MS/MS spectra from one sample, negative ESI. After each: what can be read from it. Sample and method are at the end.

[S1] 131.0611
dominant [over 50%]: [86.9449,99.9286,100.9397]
Best ion formula, uncertain: C8H7N2-. Some main peaks are unassigned, so the spectrum may be mixed. The spectrum may be mixed. Retention time: 0.9 min.

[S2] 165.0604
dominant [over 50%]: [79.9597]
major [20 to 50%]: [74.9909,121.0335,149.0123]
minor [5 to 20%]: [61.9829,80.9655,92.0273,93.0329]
C6H13O3S-; most likely C6H14O3S as [M-H]-. No structure assigned. Some main peaks are unassigned, so the spectrum may be mixed. Retention time: 0.9 min.

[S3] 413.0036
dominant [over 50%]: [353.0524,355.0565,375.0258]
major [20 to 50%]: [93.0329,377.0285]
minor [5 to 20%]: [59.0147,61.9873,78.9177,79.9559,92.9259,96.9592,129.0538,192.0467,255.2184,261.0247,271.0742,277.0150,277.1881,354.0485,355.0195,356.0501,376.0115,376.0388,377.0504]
Neutral losses: HCl to 377.0285. Fragments with one fitting formula: 59.0147 C2H3O2-. Retention time: 0.9 min.

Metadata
Organism or sample type: Homo sapiens
Instrument: ABI Sciex 6600 TripleTOF
Material: Cultured cells
Strain: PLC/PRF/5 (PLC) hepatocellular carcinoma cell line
Genotype: circLARP2 knockout
Sample: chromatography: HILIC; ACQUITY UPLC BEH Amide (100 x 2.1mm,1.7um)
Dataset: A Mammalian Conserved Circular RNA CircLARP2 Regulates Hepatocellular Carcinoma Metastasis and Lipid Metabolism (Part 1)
